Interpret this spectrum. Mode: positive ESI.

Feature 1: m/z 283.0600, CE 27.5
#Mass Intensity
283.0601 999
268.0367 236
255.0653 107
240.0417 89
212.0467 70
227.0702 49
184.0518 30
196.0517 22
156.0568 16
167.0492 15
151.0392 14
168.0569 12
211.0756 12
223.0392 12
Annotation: Tentatively 8-hydroxy-3-methoxy-[1]benzofuro[3,2-c]chromen-6-one, COc1ccc2c(c1)oc(=O)c1c3cc(O)ccc3oc21 or a related isomer (C16H10O5, [M+H]+).
Chance of each structure for C16H10O5 [M+H]+: 8-hydroxy-3-methoxy-[1]benzofuro[3,2-c]chromen-6-one, COc1ccc2c(c1)oc(=O)c1c3cc(O)ccc3oc21: 0.24; 3-O-Methylcoumestrol, COc1ccc2c(c1)oc(=O)c1c3ccc(O)cc3oc21: 0.15; 9-O-Methylcoumestrol, COc1ccc2c(c1)oc1c3ccc(O)cc3oc(=O)c21: 0.10; 8-hydroxy-4-methoxy-[1]benzofuro[3,2-c]chromen-6-one, COc1cccc2c1oc(=O)c1c3cc(O)ccc3oc21: 0.09; none of these: 0.42
Annotated peaks: m/z 151.0392 C8H7O3+; m/z 167.0492 C12H7O+; m/z 184.0518 C12H8O2+•; m/z 211.0756 C14H11O2+ (loss of C2O3); m/z 212.0467 C13H8O3+•; m/z 227.0702 C14H11O3+ (loss of C2O2); m/z 240.0417 C14H8O4+•; m/z 255.0653 C15H11O4+ (loss of CO); m/z 268.0367 C15H8O5+•; m/z 283.0601 C16H11O5+ (precursor)

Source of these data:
Organism listed for the study: Bassia scoparia
Instrument: Q Exactive
Dataset: Reference metabolome of Bassia scoparia, several tissues, redundant spectra removed
